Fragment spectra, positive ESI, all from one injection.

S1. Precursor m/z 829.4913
strong (>30%): 829.4916 [C41H74NaO15+ (precursor)]
medium (5-30%): 201.0371 [C6H10NaO6+] 453.2822 [C23H42NaO7+] 185.0422 [C6H10NaO5+] 113.0210 [C3H6NaO3+] 551.3561 [C29H52NaO8+] 169.0471 [C6H10NaO4+] 300.1179
weak (<5%): 95.0104 [C3H4NaO2+] 202.0442 454.2861 667.4399 [C35H64NaO10+] 112.0132 203.0526 [C6H12NaO6+]
Result: [M+Na]+ of C41H74O15; a weak lead is CCC(C)CC(C)CC(C)C(OC1OC(CO)C(O)C(O)C1O)C(C)C=C(C)C(O)C(C)C=C(C)C(O)C(C)C=C(C)C(=O)OC(CO)C(O)C(O)C(O)CO or something close to it. Class: Prenol lipids. (p = 0.51). RT = 6.3 min

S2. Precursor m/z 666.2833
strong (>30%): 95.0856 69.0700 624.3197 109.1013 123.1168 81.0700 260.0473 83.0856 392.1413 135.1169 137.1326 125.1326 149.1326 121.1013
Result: By mass alone: 149.1326 C11H17+, 137.1326 C10H17+, 135.1169 C10H15+, 125.1326 C9H17+, 123.1168 C9H15+, 121.1013 C9H13+, 109.1013 C8H13+, 95.0856 C7H11+, 83.0856 C6H11+, 81.0700 C6H9+, 69.0700 C5H9+. RT = 6.2 min

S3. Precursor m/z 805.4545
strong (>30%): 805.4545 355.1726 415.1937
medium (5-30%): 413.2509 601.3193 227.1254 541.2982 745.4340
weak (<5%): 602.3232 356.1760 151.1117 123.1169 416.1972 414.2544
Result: Precursor loses C2H4O2 to 745.4340. By mass alone: 151.1117 C10H15O+, 123.1169 C9H15+. RT = 6.4 min

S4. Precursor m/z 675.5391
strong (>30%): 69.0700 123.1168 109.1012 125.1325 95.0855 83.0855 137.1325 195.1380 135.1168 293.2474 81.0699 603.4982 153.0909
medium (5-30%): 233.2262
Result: Ranked ion formulas (unconfirmed): C38H75O9+ (100% of fragment height). By mass alone: 137.1325 C10H17+, 135.1168 C10H15+, 125.1325 C9H17+, 123.1168 C9H15+, 109.1012 C8H13+, 95.0855 C7H11+, 83.0855 C6H11+, 81.0699 C6H9+, 69.0700 C5H9+. RT = 6.4 min

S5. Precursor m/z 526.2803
strong (>30%): 526.2807 [C30H40NO7+ (precursor)] 476.2433 [C29H34NO5+ (CH6O2 lost)]
medium (5-30%): 416.2221 [C27H30NO3+] 358.1801 494.2540 [C29H36NO6+ (CH4O lost)] 388.1903 176.0707 [C10H10NO2+] 299.1625 398.2113 [C27H28NO2+] 507.2725 477.2467 346.1811 [C23H24NO2+]
weak (<5%): 337.1781 160.0757 [C10H10NO+]
Result: Ion formula probably C30H40NO7+. This ion alone may not settle the call. (p = 0.53). RT = 6.2 min

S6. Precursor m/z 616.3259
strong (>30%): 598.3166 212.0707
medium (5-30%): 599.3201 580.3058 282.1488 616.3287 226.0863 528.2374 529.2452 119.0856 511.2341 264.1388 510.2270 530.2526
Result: Precursor loses H2O to 598.3166, 2 H2O to 580.3058. By mass alone: 119.0856 C9H11+. RT = 6.2 min

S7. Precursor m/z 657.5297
strong (>30%): 69.0700 [C5H9+] 123.1169 [C9H15+] 109.1012 [C8H13+] 125.1325 [C9H17+] 95.0856 [C7H11+] 83.0855 [C6H11+] 137.1326 [C10H17+] 195.1381 [C12H19O2+] 293.2477 [C19H33O2+] 81.0699 [C6H9+] 135.1169 [C10H15+] 311.2582 [C19H35O3+]
medium (5-30%): 97.1012 [C7H13+] 149.1326 [C11H17+]
Result: Ion formula probably C38H73O8+. This ion alone may not settle the call. (p = 0.62). RT = 6.4 min

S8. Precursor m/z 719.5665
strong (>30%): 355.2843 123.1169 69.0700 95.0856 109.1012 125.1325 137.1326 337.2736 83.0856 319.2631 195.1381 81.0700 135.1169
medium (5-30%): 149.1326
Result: Ranked ion formulas (unconfirmed): C40H79O10+ (96% of fragment height). The first would be C40H78O10 as [M+H]+. Under C40H79O10+: assigned ions: 355.2843 C21H39O4+, 337.2736 C21H37O3+, 319.2631 C21H35O2+, 195.1381 C12H19O2+, 149.1326 C11H17+, 137.1326 C10H17+, 135.1169 C10H15+, 125.1325 C9H17+, 123.1169 C9H15+, 109.1012 C8H13+, 95.0856 C7H11+, 83.0856 C6H11+, 81.0700 C6H9+, 69.0700 C5H9+. RT = 6.2 min

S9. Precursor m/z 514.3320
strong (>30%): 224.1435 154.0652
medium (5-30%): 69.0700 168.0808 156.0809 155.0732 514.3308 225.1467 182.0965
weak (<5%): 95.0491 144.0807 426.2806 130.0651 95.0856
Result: Ranked ion formulas (unconfirmed): C34H44NO3+ (90% of fragment height). Under C34H44NO3+: main product ions: 426.2806 C30H36NO+, 224.1435 C16H18N+, 182.0965 C13H12N+, 168.0808 C12H10N+, 156.0809 C11H10N+, 154.0652 C11H8N+, 144.0807 C10H10N+, 95.0491 C6H7O+, 69.0700 C5H9+. RT = 6.4 min

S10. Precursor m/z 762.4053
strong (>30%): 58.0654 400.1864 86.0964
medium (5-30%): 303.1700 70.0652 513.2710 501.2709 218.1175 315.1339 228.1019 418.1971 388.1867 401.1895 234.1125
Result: By mass alone: 86.0964 C5H12N+, 70.0652 C4H8N+, 58.0654 C3H8N+. RT = 6.2 min

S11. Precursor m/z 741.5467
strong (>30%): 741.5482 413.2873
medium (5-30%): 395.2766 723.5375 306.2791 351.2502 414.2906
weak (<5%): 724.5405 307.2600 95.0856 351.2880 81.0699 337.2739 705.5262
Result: Precursor loses H2O to 723.5375. By mass alone: 95.0856 C7H11+, 81.0699 C6H9+. RT = 6.2 min

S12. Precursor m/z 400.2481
strong (>30%): 296.2948 201.1639 [C15H21+] 119.0856 [C9H11+]
medium (5-30%): 182.0963 [C13H12N+] 297.2981 196.0970 [C10H14NO3+] 400.2479 [C24H34NO4+ (precursor)] 145.1012 [C11H13+] 179.0704 [C10H11O3+] 105.0700 [C8H9+] 382.2366 107.0855 [C8H11+] 159.1169 [C12H15+] 81.0699 [C6H9+]
Result: Likely formula C24H33NO4 ([M+H]+, ion C24H34NO4+). (p = 0.90). RT = 6.4 min.
Structure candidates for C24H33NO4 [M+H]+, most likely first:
- CC=CC=CC1C=CC2CC(C)CCC2C1(C)C(=O)C1C(=O)NC(C(C)O)C1=O, p=26%
- CC=CC=CC1C=CC2CC(C)CCC2C1(C)C(O)=C1C(=O)C(CO)N(C)C1=O, p=16%
- other, p=58%

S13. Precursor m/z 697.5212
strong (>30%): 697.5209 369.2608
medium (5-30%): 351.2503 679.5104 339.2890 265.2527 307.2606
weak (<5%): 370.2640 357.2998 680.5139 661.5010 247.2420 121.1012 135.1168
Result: Ranked ion formulas (unconfirmed): C38H74NaO9+ (92% of fragment height). The first would be C38H74O9 as [M+Na]+. Under C38H74NaO9+: fragments: 679.5104 C38H72NaO8+, 369.2608 C19H38NaO5+, 357.2998 C21H41O4+, 351.2503 C19H36NaO4+, 339.2890 C21H39O3+, 307.2606 C18H36NaO2+, 265.2527 C18H33O+, 247.2420 C18H31+, 135.1168 C10H15+, 121.1012 C9H13+. Precursor loses H2O to 679.5104, 2 H2O to 661.5010. RT = 6.4 min

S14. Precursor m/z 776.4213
strong (>30%): 58.0655 [C3H8N+] 400.1866 [C21H26N3O5+] 100.1122 [C6H14N+]
medium (5-30%): 86.0965 [C5H12N+] 303.1705 [C17H23N2O3+] 70.0653 [C4H8N+] 513.2710 [C27H37N4O6+] 121.0649 [C8H9O+] 418.1974 [C21H28N3O6+] 501.2708 [C26H37N4O6+] 218.1177 [C13H16NO2+] 315.1342 [C17H19N2O4+] 388.1866 [C20H26N3O5+] 228.1021 [C14H14NO2+]
Result: Likely formula C42H57N5O9 ([M+H]+, ion C42H58N5O9+). Class: Peptidomimetics. (p = 0.79). RT = 6.4 min

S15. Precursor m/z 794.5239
strong (>30%): 147.1168 [C11H15+] 109.1012 [C8H13+] 121.1012 [C9H13+] 69.0700 [C5H9+] 177.1274 [C12H17O+] 257.1899 [C18H25O+] 161.1325 [C12H17+] 173.1326 [C13H17+] 137.0961 [C9H13O+] 229.1950 [C17H25+] 187.1482 [C14H19+]
medium (5-30%): 159.1168 [C12H15+] 95.0856 [C7H11+] 149.1325 [C11H17+]
Result: [M+NH4]+ of C40H72O14; a weak lead is Roselipin 1B, CCC(C)CC(C)CC(C)C(OC1OC(CO)C(O)C(O)C1O)C(C)C=C(C)C(O)C(C)C=C(C)C(O)C(C)C=C(C)C(=O)OCC(O)C(O)C(O)CO or something close to it. Class: Prenol lipids. (p = 0.51). RT = 6.4 min.
Structure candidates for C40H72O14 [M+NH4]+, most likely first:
- Roselipin 1B, CCC(C)CC(C)CC(C)C(OC1OC(CO)C(O)C(O)C1O)C(C)C=C(C)C(O)C(C)C=C(C)C(O)C(C)C=C(C)C(=O)OCC(O)C(O)C(O)CO, p=35%
- CCC(C)CC(C)CC(C)C(OC1OC(CO)C(O)C(O)C1O)C(C)C=C(C)CC(C)(O)C=C(C)C(O)C(C)C=C(C)C(=O)OCC(O)C(O)C(O)CO, p=4%
- other, p=61%

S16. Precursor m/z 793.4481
strong (>30%): 58.0655 [C3H8N+] 400.1866 [C21H26N3O5+] 100.1121 [C6H14N+] 303.1702 [C17H23N2O3+]
medium (5-30%): 758.4109 [C42H56N5O8+ (H2O + NH3 lost)] 70.0652 [C4H8N+] 527.2867 [C28H39N4O6+] 401.1895 418.1973 [C21H28N3O6+] 388.1868 [C20H26N3O5+] 315.1344 411.2268 515.2869 [C27H39N4O6+] 218.1176 [C13H16NO2+]
Result: Ion formula probably C42H61N6O9+. This ion alone may not settle the call. (p = 0.54). RT = 6.4 min

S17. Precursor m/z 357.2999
strong (>30%): 274.1803 95.0856 [C7H11+] 69.0700 [C5H9+] 81.0699 [C6H9+] 109.1013 [C8H13+] 83.0856 [C6H11+] 121.1012 [C9H13+] 214.1073 163.1481 [C12H19+] 135.1169 [C10H15+] 97.1012 [C7H13+] 261.2580 [C19H33+ (C2H8O4 lost)] 57.0702 [C4H9+]
medium (5-30%): 93.0699 [C7H9+]
Result: Likely formula C21H40O4 ([M+H]+, ion C21H41O4+). (p = 0.92). RT = 6.3 min

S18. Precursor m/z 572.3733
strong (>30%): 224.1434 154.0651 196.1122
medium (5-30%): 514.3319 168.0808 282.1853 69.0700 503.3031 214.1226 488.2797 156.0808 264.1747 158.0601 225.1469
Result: Ranked ion formulas (unconfirmed): C37H50NO4+ (90% of fragment height). Under C37H50NO4+: fragments: 514.3319 C34H44NO3+, 488.2797 C31H38NO4+, 282.1853 C19H24NO+, 264.1747 C19H22N+, 224.1434 C16H18N+, 214.1226 C14H16NO+, 196.1122 C14H14N+, 168.0808 C12H10N+, 158.0601 C10H8NO+, 156.0808 C11H10N+, 154.0651 C11H8N+, 69.0700 C5H9+. RT = 6.3 min

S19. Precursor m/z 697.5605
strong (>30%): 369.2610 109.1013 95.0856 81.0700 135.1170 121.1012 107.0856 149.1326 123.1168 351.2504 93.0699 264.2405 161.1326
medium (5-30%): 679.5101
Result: By mass alone: 161.1326 C12H17+, 149.1326 C11H17+, 135.1170 C10H15+, 123.1168 C9H15+, 121.1012 C9H13+, 109.1013 C8H13+, 107.0856 C8H11+, 95.0856 C7H11+, 93.0699 C7H9+, 81.0700 C6H9+. RT = 6.2 min

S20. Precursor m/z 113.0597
strong (>30%): 113.0597 [C6H9O2+ (precursor)] 69.0336 [C4H5O+ (C2H4O lost)]
medium (5-30%): 95.0856 70.0289 69.0700 [C5H9+ (CO2 lost)] 96.0808
weak (<5%): 67.0544 [C5H7+ (CH2O2 lost)] 79.0543 96.0081 68.0496 95.0491 70.0369 70.0652 53.0025
Result: Tentatively (Hydroxyethyl)methacrylate, C=C(C)C(=O)OCCO (C6H10O3, [M+H-H2O]+). (p = 0.66). RT = 6.3 min.
Structure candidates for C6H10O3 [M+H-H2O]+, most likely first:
- (Hydroxyethyl)methacrylate, C=C(C)C(=O)OCCO, p=66%
- other, p=34%

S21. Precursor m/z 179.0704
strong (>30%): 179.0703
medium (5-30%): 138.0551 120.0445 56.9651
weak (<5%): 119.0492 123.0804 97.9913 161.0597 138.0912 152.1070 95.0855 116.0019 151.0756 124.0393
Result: The ion is C10H11O3+. This scan alone may not settle the call. RT = 6.4 min

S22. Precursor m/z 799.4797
strong (>30%): 799.4815 [C40H72NaO14+ (precursor)]
medium (5-30%): 201.0371 [C6H10NaO6+] 453.2823 [C23H42NaO7+] 185.0422 [C6H10NaO5+] 113.0210 [C3H6NaO3+] 169.0472 [C6H10NaO4+] 551.3560 [C29H52NaO8+]
weak (<5%): 203.0527 [C6H12NaO6+] 95.0104 [C3H4NaO2+] 157.0472 [C5H10NaO4+] 454.2875 112.0132 270.1075 637.4283 [C34H62NaO9+]
Result: Ion formula probably C40H72NaO14+. (p = 0.56). RT = 6.2 min.
Structure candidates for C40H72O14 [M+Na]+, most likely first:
- Roselipin 1B, CCC(C)CC(C)CC(C)C(OC1OC(CO)C(O)C(O)C1O)C(C)C=C(C)C(O)C(C)C=C(C)C(O)C(C)C=C(C)C(=O)OCC(O)C(O)C(O)CO, p=27%
- CCC(C)CC(C)CC(C)C(OC1OC(CO)C(O)C(O)C1O)C(C)C=C(C)CC(C)(O)C=C(C)C(O)C(C)C=C(C)C(=O)OCC(O)C(O)C(O)CO, p=3%
- other, p=70%

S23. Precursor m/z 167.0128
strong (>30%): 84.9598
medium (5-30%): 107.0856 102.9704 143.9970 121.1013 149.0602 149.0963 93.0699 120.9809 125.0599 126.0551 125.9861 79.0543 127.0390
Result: Probably not a sample metabolite as such: calcium adduct ion, CaC5H7N2O2+. (p = 0.54). RT = 6.4 min

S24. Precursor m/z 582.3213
strong (>30%): 564.3108 [C37H42NO4+ (H2O lost)] 513.2508 [C32H35NO5+•] 582.3214 [C37H44NO5+ (precursor)] 510.2643 [C33H36NO4+ (C4H8O lost)]
medium (5-30%): 565.3139 514.2550 524.2801 [C34H38NO4+ (C3H6O lost)] 511.2687 220.1122 [C16H14N+] 258.1279 [C19H16N+] 260.1433 [C19H18N+] 336.1745 [C25H22N+] 278.1538 [C19H20NO+] 248.1435 [C18H18N+]
Result: Ion formula probably C37H44NO5+. (p = 0.88). RT = 6.2 min

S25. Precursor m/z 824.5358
strong (>30%): 147.1169 [C11H15+] 121.1012 [C9H13+] 109.1013 [C8H13+] 229.1950 [C17H25+] 257.1901 [C18H25O+] 177.1274 [C12H17O+] 69.0700 [C5H9+] 161.1326 [C12H17+] 137.0963 [C9H13O+] 187.1483 [C14H19+] 173.1325 [C13H17+] 159.1169 [C12H15+]
medium (5-30%): 591.4255 95.0856 [C7H11+]
Result: [M+NH4]+ of C41H74O15; a weak lead is CCC(C)CC(C)CC(C)C(OC1OC(CO)C(O)C(O)C1O)C(C)C=C(C)C(O)C(C)C=C(C)C(O)C(C)C=C(C)C(=O)OCC(O)C(O)C(O)C(O)CO or something close to it. Class: Prenol lipids. (p = 0.51). RT = 6.3 min

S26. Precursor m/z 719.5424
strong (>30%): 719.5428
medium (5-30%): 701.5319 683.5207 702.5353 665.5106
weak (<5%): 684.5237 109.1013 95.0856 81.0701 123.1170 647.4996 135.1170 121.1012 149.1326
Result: Ion formula probably C39H77NO8P+. What was isolated is the M+1 isotope of that ion. RT = 6.2 min

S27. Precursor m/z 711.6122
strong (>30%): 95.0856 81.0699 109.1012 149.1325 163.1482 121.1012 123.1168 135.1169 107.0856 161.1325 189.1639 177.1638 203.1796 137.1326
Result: Ranked ion formulas (unconfirmed): C43H83O7+ (96% of fragment height). The first would be C43H82O7 as [M+H]+. Under C43H83O7+: peaks explained: 203.1796 C15H23+, 189.1639 C14H21+, 177.1638 C13H21+, 163.1482 C12H19+, 161.1325 C12H17+, 149.1325 C11H17+, 137.1326 C10H17+, 135.1169 C10H15+, 123.1168 C9H15+, 121.1012 C9H13+, 109.1012 C8H13+, 107.0856 C8H11+, 95.0856 C7H11+, 81.0699 C6H9+. RT = 6.3 min

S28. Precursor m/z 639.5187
strong (>30%): 69.0700 [C5H9+] 123.1168 [C9H15+] 109.1012 [C8H13+] 125.1325 [C9H17+] 95.0855 [C7H11+] 83.0855 [C6H11+] 137.1325 [C10H17+] 195.1380 [C12H19O2+] 135.1168 [C10H15+] 293.2476 [C19H33O2+] 81.0699 [C6H9+]
medium (5-30%): 153.0910 [C9H13O2+] 233.2263 [C17H29+] 603.4980 [C38H67O5+ (2 H2O lost)]
Result: Ion formula probably C38H71O7+. This ion alone may not settle the call. (p = 0.79). RT = 6.4 min

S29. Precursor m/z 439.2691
strong (>30%): 147.1169 [C11H15+] 229.1951 [C17H25+] 187.1482 [C14H19+] 109.1012 [C8H13+] 121.1012 [C9H13+] 161.1325 [C12H17+] 257.1900 [C18H25O+] 173.1325 [C13H17+]
medium (5-30%): 119.0856 [C9H11+] 239.1795 [C18H23+] 133.1012 [C10H13+] 145.1013 [C11H13+] 159.1169 [C12H15+] 137.0962 [C9H13O+]
Result: Likely formula C24H38O7 ([M+H]+, ion C24H39O7+). (p = 0.82). RT = 6.3 min

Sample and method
Organism listed for the study: Alternaria
Instrument: Q Exactive
Preparation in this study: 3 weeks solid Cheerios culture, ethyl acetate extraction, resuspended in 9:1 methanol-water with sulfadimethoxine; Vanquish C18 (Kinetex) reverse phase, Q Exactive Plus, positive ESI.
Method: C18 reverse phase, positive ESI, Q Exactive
Time: 3 weeks
Extract: ethyl acetate
Material: fungal culture extract
Title: Chemical and Genetic Fungal Diversity
Tags: LCMS, ALTERNARIA
